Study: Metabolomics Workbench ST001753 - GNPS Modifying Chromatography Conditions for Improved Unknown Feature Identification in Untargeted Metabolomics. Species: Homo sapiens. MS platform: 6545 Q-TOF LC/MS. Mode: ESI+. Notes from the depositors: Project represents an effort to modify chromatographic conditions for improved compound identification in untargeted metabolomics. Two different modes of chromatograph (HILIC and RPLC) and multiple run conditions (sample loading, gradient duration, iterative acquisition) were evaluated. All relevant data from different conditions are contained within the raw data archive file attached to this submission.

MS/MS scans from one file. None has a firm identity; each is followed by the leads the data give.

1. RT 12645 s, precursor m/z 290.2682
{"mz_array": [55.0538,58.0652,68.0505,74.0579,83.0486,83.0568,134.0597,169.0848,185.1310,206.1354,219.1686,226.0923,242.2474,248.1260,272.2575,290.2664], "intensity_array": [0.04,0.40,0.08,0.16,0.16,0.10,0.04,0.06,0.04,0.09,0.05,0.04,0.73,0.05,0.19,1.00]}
C16H36NO3+; most likely C16H35NO3 as [M+H]+. No structure assigned.
Peaks: 55.0538 = C4H7+; 58.0652 = C3H8N+; 68.0505 = C4H6N+; 83.0486 = C5H7O+; 242.2474 = C15H32NO+ (CH4O2 lost); 272.2575 = C16H34NO2+ (H2O lost); 290.2664 = C16H36NO3+ precursor

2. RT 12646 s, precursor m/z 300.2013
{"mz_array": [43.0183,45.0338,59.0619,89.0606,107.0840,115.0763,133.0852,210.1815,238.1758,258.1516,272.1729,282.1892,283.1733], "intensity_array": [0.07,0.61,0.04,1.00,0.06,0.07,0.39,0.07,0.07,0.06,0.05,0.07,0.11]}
[M+NH4]+ of C12H26O7, probably Hexaethylene glycol, OCCOCCOCCOCCOCCOCCO.
Peaks: 43.0183 = C2H3O+; 45.0338 = C2H5O+; 89.0606 = C4H9O2+ from *CCOCCO; 133.0852 = C6H13O3+ from *CCOCCOCCO; 282.1892 = C12H28NO6+ (H2O lost); 283.1733 = C12H27O7+ (NH3 lost)
Chance of each structure for C12H26O7 [M+NH4]+: Hexaethylene glycol, OCCOCCOCCOCCOCCOCCO 88%; other 12%

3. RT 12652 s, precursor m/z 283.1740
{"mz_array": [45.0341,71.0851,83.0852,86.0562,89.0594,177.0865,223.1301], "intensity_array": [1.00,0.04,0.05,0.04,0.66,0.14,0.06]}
Tentatively Hexaethylene glycol, OCCOCCOCCOCCOCCOCCO (C12H26O7, [M+H]+). The call may need more than this one scan.
Peaks: 45.0341 = C2H5O+; 71.0851 = C5H11+; 83.0852 = C6H11+; 89.0594 = C4H9O2+
Chance of each structure for C12H26O7 [M+H]+: Hexaethylene glycol, OCCOCCOCCOCCOCCOCCO 53%; other 47%

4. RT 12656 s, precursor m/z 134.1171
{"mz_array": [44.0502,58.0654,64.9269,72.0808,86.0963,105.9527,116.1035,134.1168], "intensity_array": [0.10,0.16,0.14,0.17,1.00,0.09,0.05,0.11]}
C6H16NO2+; most likely C6H15NO2 as [M+H]+. No structure assigned.
Peaks: 44.0502 = C2H6N+ (C4H10O2 lost); 58.0654 = C3H8N+ (C3H8O2 lost); 72.0808 = C4H10N+ (C2H6O2 lost); 86.0963 = C5H12N+ (CH4O2 lost); 134.1168 = C6H16NO2+ precursor

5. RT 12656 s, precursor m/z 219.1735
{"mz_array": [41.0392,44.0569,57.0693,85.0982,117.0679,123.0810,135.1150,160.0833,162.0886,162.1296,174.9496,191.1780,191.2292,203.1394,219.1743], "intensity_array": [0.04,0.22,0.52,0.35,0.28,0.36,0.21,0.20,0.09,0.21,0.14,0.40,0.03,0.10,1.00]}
Ion formula C15H23O+; adduct and structure open.

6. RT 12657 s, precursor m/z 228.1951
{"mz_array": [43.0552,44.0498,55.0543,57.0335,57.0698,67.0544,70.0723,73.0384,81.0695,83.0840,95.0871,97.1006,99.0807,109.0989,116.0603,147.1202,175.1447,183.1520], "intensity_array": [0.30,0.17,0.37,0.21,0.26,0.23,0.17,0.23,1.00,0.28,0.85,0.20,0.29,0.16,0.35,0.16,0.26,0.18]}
C13H26NO2+; most likely C13H25NO2 as [M+H]+. No structure assigned.
Peaks: 43.0552 = C3H7+; 44.0498 = C2H6N+; 55.0543 = C4H7+; 57.0335 = C3H5O+; 57.0698 = C4H9+; 67.0544 = C5H7+; 81.0695 = C6H9+; 97.1006 = C7H13+; 99.0807 = C6H11O+

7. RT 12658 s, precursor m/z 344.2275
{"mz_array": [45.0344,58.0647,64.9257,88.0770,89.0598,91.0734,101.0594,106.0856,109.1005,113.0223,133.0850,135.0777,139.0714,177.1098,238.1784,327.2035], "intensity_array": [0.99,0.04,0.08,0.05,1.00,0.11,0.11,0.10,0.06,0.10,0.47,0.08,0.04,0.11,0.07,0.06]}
[M+NH4]+ of C14H30O8, probably heptaethylene glycol, OCCOCCOCCOCCOCCOCCOCCO.
Peaks: 45.0344 = C2H5O+; 89.0598 = C4H9O2+ from *CCOCCO; 101.0594 = C5H9O2+; 109.1005 = C8H13+; 113.0223 = C5H5O3+; 133.0850 = C6H13O3+ from *CCOCCOCCO
Chance of each structure for C14H30O8 [M+NH4]+: heptaethylene glycol, OCCOCCOCCOCCOCCOCCOCCO 87%; other 13%

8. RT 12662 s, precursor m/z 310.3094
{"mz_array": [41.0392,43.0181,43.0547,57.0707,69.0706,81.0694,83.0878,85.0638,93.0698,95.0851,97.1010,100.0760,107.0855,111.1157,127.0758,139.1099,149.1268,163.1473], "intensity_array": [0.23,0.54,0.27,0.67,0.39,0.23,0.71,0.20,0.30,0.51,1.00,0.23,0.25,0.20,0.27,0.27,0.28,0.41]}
A weak lead: FA 20:1 amide, C20H39NO, [M+H]+.
Peaks: 41.0392 = C3H5+; 43.0181 = C2H3O+; 43.0547 = C3H7+; 57.0707 = C4H9+; 69.0706 = C5H9+; 81.0694 = C6H9+; 85.0638 = C5H9O+; 93.0698 = C7H9+; 95.0851 = C7H11+; 97.1010 = C7H13+; 100.0760 = C5H10NO+; 107.0855 = C8H11+; 111.1157 = C8H15+; 163.1473 = C12H19+

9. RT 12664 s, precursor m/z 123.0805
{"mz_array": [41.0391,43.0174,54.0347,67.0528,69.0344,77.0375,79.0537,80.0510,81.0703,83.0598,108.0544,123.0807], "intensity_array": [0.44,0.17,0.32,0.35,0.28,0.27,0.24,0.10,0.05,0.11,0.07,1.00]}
C8H11O+; most likely C8H10O as [M+H]+. No structure assigned.
Peaks: 41.0391 = C3H5+ (C5H6O lost); 43.0174 = C2H3O+ (C6H8 lost); 69.0344 = C4H5O+ (C4H6 lost); 77.0375 = C6H5+ (C2H6O lost); 79.0537 = C6H7+ (C2H4O lost); 81.0703 = C6H9+ (C2H2O lost); 123.0807 = C8H11O+ precursor

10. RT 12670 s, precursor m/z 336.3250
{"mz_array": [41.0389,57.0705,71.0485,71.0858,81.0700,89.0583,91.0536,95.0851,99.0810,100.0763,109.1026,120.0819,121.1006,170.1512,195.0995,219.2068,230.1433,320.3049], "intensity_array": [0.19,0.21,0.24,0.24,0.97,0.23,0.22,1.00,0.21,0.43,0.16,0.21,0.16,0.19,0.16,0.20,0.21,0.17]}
Best ion formula, uncertain: C22H42NO+. The call may need more than this one scan.
Peaks: 41.0389 = C3H5+; 57.0705 = C4H9+; 71.0485 = C4H7O+; 71.0858 = C5H11+; 81.0700 = C6H9+; 91.0536 = C7H7+; 95.0851 = C7H11+; 99.0810 = C6H11O+; 100.0763 = C5H10NO+; 121.1006 = C9H13+

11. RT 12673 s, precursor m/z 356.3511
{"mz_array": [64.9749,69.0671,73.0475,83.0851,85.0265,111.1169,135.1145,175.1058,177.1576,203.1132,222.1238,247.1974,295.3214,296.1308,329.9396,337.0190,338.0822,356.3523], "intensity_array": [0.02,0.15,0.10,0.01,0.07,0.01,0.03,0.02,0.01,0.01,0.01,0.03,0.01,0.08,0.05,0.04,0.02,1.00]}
Best ion formula, uncertain: C22H46NO2+.

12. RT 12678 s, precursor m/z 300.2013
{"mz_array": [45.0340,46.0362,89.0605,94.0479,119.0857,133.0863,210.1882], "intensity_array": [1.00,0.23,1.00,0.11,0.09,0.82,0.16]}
[M+NH4]+ of C12H26O7, probably Hexaethylene glycol, OCCOCCOCCOCCOCCOCCO.
Peaks: 45.0340 = C2H5O+; 89.0605 = C4H9O2+ from *CCOCCO; 119.0857 = C9H11+; 133.0863 = C6H13O3+ from *CCOCCOCCO
Chance of each structure for C12H26O7 [M+NH4]+: Hexaethylene glycol, OCCOCCOCCOCCOCCOCCO 89%; other 11%

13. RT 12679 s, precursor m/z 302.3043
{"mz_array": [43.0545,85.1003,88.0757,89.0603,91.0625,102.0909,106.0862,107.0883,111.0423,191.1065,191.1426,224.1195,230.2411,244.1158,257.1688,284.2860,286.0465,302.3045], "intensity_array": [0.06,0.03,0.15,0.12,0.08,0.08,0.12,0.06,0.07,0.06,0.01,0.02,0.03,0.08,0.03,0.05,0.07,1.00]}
Ion formula C18H40NO2+; adduct and structure open.
Peaks: 43.0545 = C3H7+; 85.1003 = C6H13+; 88.0757 = C4H10NO+; 102.0909 = C5H12NO+; 106.0862 = C4H12NO2+; 302.3045 = C18H40NO2+ precursor
Chance of each structure for C18H36O2 [M+NH4]+: stearic acid, CCCCCCCCCCCCCCCCCC(=O)O 30%; other 70%

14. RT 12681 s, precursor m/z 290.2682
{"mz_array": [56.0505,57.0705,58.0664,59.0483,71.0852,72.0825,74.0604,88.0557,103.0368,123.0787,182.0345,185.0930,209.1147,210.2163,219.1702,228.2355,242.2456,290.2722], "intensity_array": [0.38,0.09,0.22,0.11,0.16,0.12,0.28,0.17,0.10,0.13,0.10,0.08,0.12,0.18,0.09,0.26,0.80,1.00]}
Small ions: 74.0604 C3H8NO+, 71.0852 C5H11+, 59.0483 C3H7O+, 57.0705 C4H9+.

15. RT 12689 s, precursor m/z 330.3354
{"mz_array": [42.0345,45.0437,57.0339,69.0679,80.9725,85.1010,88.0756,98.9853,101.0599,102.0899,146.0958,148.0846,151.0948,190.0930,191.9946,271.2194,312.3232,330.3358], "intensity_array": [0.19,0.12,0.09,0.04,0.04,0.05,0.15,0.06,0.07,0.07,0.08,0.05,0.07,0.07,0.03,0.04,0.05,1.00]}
Best ion formula, uncertain: C20H44NO2+.
